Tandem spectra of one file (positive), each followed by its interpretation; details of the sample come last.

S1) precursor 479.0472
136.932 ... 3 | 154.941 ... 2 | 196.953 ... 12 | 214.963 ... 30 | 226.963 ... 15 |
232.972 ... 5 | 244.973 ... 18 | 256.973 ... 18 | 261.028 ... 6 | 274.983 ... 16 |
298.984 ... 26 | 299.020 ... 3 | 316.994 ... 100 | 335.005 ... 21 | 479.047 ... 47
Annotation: Reads as inorganic or metal-containing ion. Retention time: 1.9 min.

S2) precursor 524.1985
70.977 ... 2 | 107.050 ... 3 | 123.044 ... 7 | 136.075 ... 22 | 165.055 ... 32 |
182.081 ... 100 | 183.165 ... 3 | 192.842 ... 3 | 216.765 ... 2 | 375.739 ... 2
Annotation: Tentative formulas, best first: C21H34NO14+, score 0.78; C32H31NO4P+, score 0.10. The first would be C21H30O14 as [M+NH4]+. If C21H34NO14+: fragments: 182.081 C9H12NO3+, 165.055 C9H9O3+, 123.044 C7H7O2+. Retention time: 1.9 min.

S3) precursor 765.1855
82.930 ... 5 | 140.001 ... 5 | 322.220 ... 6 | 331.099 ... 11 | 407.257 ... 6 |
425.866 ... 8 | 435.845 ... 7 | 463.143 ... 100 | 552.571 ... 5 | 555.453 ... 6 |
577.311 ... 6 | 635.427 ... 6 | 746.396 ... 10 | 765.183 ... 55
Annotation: Likely formula C32H38O20 ([M+Na]+, ion C32H38NaO20+). Retention time: 3.7 min.
Candidates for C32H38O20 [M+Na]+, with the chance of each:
- Helicianeoide B, CC1OC(Oc2c(-c3ccc(O)c(O)c3)oc3cc(O)cc(O)c3c2=O)C(OC2OC(COC3OCC(O)C(O)C3O)C(O)C(O)C2O)C(O)C1O: 11%
- CC1OC(OCC2OC(Oc3c(-c4ccc(O)c(O)c4)oc4cc(O)cc(O)c4c3=O)C(O)C(OC3OCC(O)(CO)C3O)C2O)C(O)C(O)C1O: 7%
- CC1OC(OCC2OC(Oc3c(-c4ccc(O)c(O)c4)oc4cc(O)cc(O)c4c3=O)C(OC3OCC(O)(CO)C3O)C(O)C2O)C(O)C(O)C1O: 7%
- CC1OC(Oc2c(-c3ccc(O)c(O)c3)oc3cc(O)cc(O)c3c2=O)C(OC2OC(CO)C(O)C(O)C2O)C(OC2OCC(O)C(O)C2O)C1O: 5%
- something else: 70%
Fragment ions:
- 331.099 = C12H20NaO9+
- 765.183 = C32H38NaO20+ (precursor)

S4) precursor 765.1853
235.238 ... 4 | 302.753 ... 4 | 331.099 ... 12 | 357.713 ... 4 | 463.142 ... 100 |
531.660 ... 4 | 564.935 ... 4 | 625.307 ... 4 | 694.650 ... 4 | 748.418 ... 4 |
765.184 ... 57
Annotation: Likely formula C32H38O20 ([M+Na]+, ion C32H38NaO20+). Retention time: 3.7 min.
Candidates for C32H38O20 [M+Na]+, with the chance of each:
- Helicianeoide B, CC1OC(Oc2c(-c3ccc(O)c(O)c3)oc3cc(O)cc(O)c3c2=O)C(OC2OC(COC3OCC(O)C(O)C3O)C(O)C(O)C2O)C(O)C1O: 7%
- CC1OC(OCC2OC(Oc3c(-c4ccc(O)c(O)c4)oc4cc(O)cc(O)c4c3=O)C(OC3OCC(O)(CO)C3O)C(O)C2O)C(O)C(O)C1O: 7%
- CC1OC(OCC2OC(Oc3c(-c4ccc(O)c(O)c4)oc4cc(O)cc(O)c4c3=O)C(O)C(OC3OCC(O)(CO)C3O)C2O)C(O)C(O)C1O: 5%
- CC1OC(OCC2OC(Oc3c(-c4ccc(O)c(O)c4)oc4cc(O)cc(O)c4c3=O)C(O)C(OC3OCC(O)C(O)C3O)C2O)C(O)C(O)C1O: 4%
- CC1OC(OCC2OC(Oc3c(-c4ccc(O)c(O)c4)oc4cc(O)cc(O)c4c3=O)C(O)C(O)C2O)C(O)C(O)C1OC1OCC(O)C(O)C1O (in silico): 4%
- something else: 73%
Fragment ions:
- 331.099 = C12H20NaO9+
- 463.142 = C17H28NaO13+
- 765.184 = C32H38NaO20+ (precursor)

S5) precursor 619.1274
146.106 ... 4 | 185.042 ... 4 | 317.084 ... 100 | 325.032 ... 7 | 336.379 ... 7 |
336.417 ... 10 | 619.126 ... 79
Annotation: [M+Na]+ of C26H28O16; a weak lead is Quercetin 3-sambubioside, O=c1c(OC2OC(CO)C(O)C(O)C2OC2OCC(O)C(O)C2O)c(-c2ccc(O)c(O)c2)oc2cc(O)cc(O)c12 or something close to it. Retention time: 3.9 min.
Candidates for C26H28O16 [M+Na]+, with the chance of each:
- Quercetin 3-sambubioside, O=c1c(OC2OC(CO)C(O)C(O)C2OC2OCC(O)C(O)C2O)c(-c2ccc(O)c(O)c2)oc2cc(O)cc(O)c12: 29%
- Quercetin-3-O-vicianoside, O=c1c(OC2OC(COC3OCC(O)C(O)C3O)C(O)C(O)C2O)c(-c2ccc(O)c(O)c2)oc2cc(O)cc(O)c12: 5%
- something else: 66%
Fragment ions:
- 317.084 = C11H18NaO9+
- 325.032 = C15H10NaO7+
- 619.126 = C26H28NaO16+ (precursor)

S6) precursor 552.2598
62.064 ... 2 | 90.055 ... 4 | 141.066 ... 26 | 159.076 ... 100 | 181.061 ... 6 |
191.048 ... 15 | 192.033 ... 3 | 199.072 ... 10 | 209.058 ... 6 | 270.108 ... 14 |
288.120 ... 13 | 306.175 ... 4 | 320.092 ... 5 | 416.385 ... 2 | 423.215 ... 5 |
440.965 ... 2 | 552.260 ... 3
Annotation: Best ion formula, uncertain: C22H43NNaO13+. Another ion of the same compound would help confirm this. Much of the strong signal is not assigned to this ion. Retention time: 4.2 min.

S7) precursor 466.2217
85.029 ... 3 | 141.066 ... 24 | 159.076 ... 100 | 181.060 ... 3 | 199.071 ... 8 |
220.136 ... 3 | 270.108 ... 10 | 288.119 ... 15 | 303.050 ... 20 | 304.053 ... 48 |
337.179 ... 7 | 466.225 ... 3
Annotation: Fragments with one fitting formula: 159.076 C6H11N2O3+, 141.066 C6H9N2O2+. Retention time: 4.3 min.

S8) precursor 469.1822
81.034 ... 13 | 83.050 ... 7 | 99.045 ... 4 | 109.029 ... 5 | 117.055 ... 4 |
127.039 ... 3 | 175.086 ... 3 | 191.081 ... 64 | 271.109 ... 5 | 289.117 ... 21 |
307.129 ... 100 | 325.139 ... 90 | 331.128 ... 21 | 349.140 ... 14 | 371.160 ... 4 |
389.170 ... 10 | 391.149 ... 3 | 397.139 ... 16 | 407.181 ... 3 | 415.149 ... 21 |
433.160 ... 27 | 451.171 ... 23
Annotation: Best ion formula, uncertain: C21H29N2O10+. Retention time: 4.4 min.
Fragment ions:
- 81.034 = C5H5O+
- 83.050 = C5H7O+
- 99.045 = C5H7O2+
- 109.029 = C6H5O2+
- 117.055 = C5H9O3+
- 191.081 = C10H11N2O2+
- 271.109 = C15H15N2O3+
- 289.117 = C15H17N2O4+
- 307.129 = C15H19N2O5+
- 325.139 = C15H21N2O6+
- 331.128 = C17H19N2O5+
- 349.140 = C17H21N2O6+
- 371.160 = C20H23N2O5+ (loss of CH6O5)
- 389.170 = C20H25N2O6+ (loss of CH4O4)
- 397.139 = C21H21N2O6+ (loss of H8O4)
- 415.149 = C21H23N2O7+ (loss of 3 H2O)
- 433.160 = C21H25N2O8+ (loss of 2 H2O)
- 451.171 = C21H27N2O9+ (loss of H2O)

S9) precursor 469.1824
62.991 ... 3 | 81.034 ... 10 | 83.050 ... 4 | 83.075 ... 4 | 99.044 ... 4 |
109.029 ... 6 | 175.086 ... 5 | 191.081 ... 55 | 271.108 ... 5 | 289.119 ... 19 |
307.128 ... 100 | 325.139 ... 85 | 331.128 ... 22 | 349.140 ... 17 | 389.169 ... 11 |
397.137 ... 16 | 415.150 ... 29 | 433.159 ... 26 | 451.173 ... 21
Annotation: Best ion formula, uncertain: C21H29N2O10+. Retention time: 4.5 min.
Fragment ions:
- 81.034 = C5H5O+
- 83.050 = C5H7O+
- 109.029 = C6H5O2+
- 175.086 = C10H11N2O+
- 191.081 = C10H11N2O2+
- 271.108 = C15H15N2O3+
- 289.119 = C15H17N2O4+
- 307.128 = C15H19N2O5+
- 325.139 = C15H21N2O6+
- 331.128 = C17H19N2O5+
- 349.140 = C17H21N2O6+
- 397.137 = C18H23NO9+•
- 415.150 = C21H23N2O7+ (loss of 3 H2O)
- 433.159 = C21H25N2O8+ (loss of 2 H2O)
- 451.173 = C21H27N2O9+ (loss of H2O)

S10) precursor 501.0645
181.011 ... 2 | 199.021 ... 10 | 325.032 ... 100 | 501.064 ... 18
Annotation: [M+Na]+ of C21H18O13; probably Quercetin-3-O-glucuronide, O=C(O)C1OC(Oc2c(-c3ccc(O)c(O)c3)oc3cc(O)cc(O)c3c2=O)C(O)C(O)C1O or a near isomer. Retention time: 4.5 min.
Candidates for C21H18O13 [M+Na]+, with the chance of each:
- Quercetin-3-O-glucuronide, O=C(O)C1OC(Oc2c(-c3ccc(O)c(O)c3)oc3cc(O)cc(O)c3c2=O)C(O)C(O)C1O: 84%
- something else: 16%
Fragment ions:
- 199.021 = C6H8NaO6+
- 325.032 = C15H10NaO7+
- 501.064 = C21H18NaO13+ (precursor)

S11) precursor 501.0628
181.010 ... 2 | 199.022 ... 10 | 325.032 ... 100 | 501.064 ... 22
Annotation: [M+Na]+ of C21H18O13; probably Quercetin-3-O-glucuronide, O=C(O)C1OC(Oc2c(-c3ccc(O)c(O)c3)oc3cc(O)cc(O)c3c2=O)C(O)C(O)C1O or a near isomer. Retention time: 4.6 min.
Candidates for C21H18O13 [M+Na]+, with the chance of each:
- Quercetin-3-O-glucuronide, O=C(O)C1OC(Oc2c(-c3ccc(O)c(O)c3)oc3cc(O)cc(O)c3c2=O)C(O)C(O)C1O: 84%
- something else: 16%
Fragment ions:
- 199.022 = C6H8NaO6+
- 325.032 = C15H10NaO7+
- 501.064 = C21H18NaO13+ (precursor)

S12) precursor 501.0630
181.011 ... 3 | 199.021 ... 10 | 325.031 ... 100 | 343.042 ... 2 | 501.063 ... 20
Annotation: [M+Na]+ of C21H18O13; probably Quercetin-3-O-glucuronide, O=C(O)C1OC(Oc2c(-c3ccc(O)c(O)c3)oc3cc(O)cc(O)c3c2=O)C(O)C(O)C1O or a near isomer. Likely class: Flavonoids. Retention time: 4.6 min.
Candidates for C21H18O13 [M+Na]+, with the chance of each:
- Quercetin-3-O-glucuronide, O=C(O)C1OC(Oc2c(-c3ccc(O)c(O)c3)oc3cc(O)cc(O)c3c2=O)C(O)C(O)C1O: 84%
- something else: 16%
Fragment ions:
- 199.021 = C6H8NaO6+
- 325.031 = C15H10NaO7+
- 501.063 = C21H18NaO13+ (precursor)

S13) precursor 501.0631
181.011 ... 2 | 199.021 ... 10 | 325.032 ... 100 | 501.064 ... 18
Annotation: [M+Na]+ of C21H18O13; probably Quercetin-3-O-glucuronide, O=C(O)C1OC(Oc2c(-c3ccc(O)c(O)c3)oc3cc(O)cc(O)c3c2=O)C(O)C(O)C1O or a near isomer. Retention time: 4.6 min.
Candidates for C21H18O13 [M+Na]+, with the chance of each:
- Quercetin-3-O-glucuronide, O=C(O)C1OC(Oc2c(-c3ccc(O)c(O)c3)oc3cc(O)cc(O)c3c2=O)C(O)C(O)C1O: 84%
- something else: 16%
Fragment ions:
- 199.021 = C6H8NaO6+
- 325.032 = C15H10NaO7+
- 501.064 = C21H18NaO13+ (precursor)

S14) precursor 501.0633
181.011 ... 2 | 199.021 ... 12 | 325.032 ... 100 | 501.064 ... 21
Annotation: [M+Na]+ of C21H18O13; probably Quercetin-3-O-glucuronide, O=C(O)C1OC(Oc2c(-c3ccc(O)c(O)c3)oc3cc(O)cc(O)c3c2=O)C(O)C(O)C1O or a near isomer. Retention time: 4.6 min.
Candidates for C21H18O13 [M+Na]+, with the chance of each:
- Quercetin-3-O-glucuronide, O=C(O)C1OC(Oc2c(-c3ccc(O)c(O)c3)oc3cc(O)cc(O)c3c2=O)C(O)C(O)C1O: 84%
- something else: 16%
Fragment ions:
- 199.021 = C6H8NaO6+
- 325.032 = C15H10NaO7+
- 501.064 = C21H18NaO13+ (precursor)

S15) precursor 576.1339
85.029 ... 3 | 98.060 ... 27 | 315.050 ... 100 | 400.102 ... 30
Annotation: Neutral losses: C6H8O6 to 400.102. Tentative formulas, best first: C26H26NO14+, score 0.75. If C26H26NO14+: assigned ions: 400.102 C20H18NO8+, 315.050 C16H11O7+. Retention time: 4.6 min.

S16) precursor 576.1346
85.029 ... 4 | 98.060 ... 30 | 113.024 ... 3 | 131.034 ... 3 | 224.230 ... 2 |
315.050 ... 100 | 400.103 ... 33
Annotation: Neutral losses: C6H8O6 to 400.103. Tentative formulas, best first: C26H26NO14+, score 0.88. If C26H26NO14+: assigned ions: 400.103 C20H18NO8+, 315.050 C16H11O7+, 85.029 C4H5O2+. Retention time: 4.7 min.

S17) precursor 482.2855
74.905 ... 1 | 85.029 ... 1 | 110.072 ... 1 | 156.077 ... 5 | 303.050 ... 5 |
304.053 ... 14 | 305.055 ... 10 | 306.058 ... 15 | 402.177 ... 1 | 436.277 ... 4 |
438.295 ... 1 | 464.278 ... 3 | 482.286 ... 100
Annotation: Fragments with one fitting formula: 156.077 C6H10N3O2+, 85.029 C4H5O2+. Retention time: 4.7 min.

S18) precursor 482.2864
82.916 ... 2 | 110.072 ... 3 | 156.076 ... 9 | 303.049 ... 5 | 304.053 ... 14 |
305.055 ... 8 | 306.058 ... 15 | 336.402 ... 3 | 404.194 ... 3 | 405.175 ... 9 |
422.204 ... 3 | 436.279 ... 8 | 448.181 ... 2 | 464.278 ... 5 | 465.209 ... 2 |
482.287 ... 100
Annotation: Neutral losses: CH2O2 to 436.279. Fragments with one fitting formula: 156.076 C6H10N3O2+. Retention time: 4.8 min.

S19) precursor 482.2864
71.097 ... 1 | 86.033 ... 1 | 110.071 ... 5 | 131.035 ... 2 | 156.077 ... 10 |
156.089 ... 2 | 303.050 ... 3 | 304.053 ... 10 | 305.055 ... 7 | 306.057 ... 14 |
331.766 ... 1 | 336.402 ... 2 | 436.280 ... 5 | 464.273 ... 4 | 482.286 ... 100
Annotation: Neutral losses: CH2O2 to 436.280. Fragments with one fitting formula: 110.071 C5H8N3+. Possible markers: 110.071 (histidine immonium). Retention time: 4.8 min.

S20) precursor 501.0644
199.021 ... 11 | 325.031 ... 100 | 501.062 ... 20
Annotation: [M+Na]+ of C21H18O13; probably Quercetin-3-O-glucuronide, O=C(O)C1OC(Oc2c(-c3ccc(O)c(O)c3)oc3cc(O)cc(O)c3c2=O)C(O)C(O)C1O or a near isomer. Retention time: 4.8 min.
Candidates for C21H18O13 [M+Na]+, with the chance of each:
- Quercetin-3-O-glucuronide, O=C(O)C1OC(Oc2c(-c3ccc(O)c(O)c3)oc3cc(O)cc(O)c3c2=O)C(O)C(O)C1O: 84%
- something else: 16%
Fragment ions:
- 199.021 = C6H8NaO6+
- 325.031 = C15H10NaO7+
- 501.062 = C21H18NaO13+ (precursor)

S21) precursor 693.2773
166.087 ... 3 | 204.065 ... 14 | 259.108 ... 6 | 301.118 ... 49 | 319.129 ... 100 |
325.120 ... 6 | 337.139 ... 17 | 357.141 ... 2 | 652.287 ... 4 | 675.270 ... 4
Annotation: Likely formula C35H40N4O11 ([M+H]+, ion C35H41N4O11+). Retention time: 4.8 min.
Candidates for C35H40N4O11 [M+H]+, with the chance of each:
- COC(=O)C1C(=O)c2c([nH]c(Cc3[nH]c(C=O)c(C)c3CCO)c2C)C1c1[nH]c(C=C2NC(=O)C(C(O)CO)=C2CO)c(C)c1CCC(=O)O (in silico): 11%
- something else: 89%
Fragment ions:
- 204.065 = C11H10NO3+
- 259.108 = C14H15N2O3+
- 301.118 = C16H17N2O4+
- 319.129 = C16H19N2O5+
- 337.139 = C16H21N2O6+

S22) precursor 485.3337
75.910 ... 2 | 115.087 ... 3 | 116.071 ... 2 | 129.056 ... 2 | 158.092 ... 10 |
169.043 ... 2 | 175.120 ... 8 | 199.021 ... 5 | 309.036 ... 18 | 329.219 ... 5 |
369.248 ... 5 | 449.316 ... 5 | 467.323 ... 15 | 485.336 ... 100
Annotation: Likely formula C24H44N4O6 ([M+H]+, ion C24H45N4O6+). Retention time: 4.8 min.
Fragment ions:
- 115.087 = C5H11N2O+
- 116.071 = C5H10NO2+
- 158.092 = C6H12N3O2+
- 175.120 = C6H15N4O2+
- 329.219 = C15H29N4O4+
- 369.248 = C18H33N4O4+
- 467.323 = C24H43N4O5+ (loss of H2O)
- 485.336 = C24H45N4O6+ (precursor)

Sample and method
Species: Phaseolus vulgaris
Instrument: Orbitrap Fusion
Study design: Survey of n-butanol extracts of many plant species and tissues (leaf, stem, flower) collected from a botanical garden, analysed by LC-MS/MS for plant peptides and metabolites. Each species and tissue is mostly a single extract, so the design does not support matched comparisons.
Setting: botanical garden, adult live plants
Title: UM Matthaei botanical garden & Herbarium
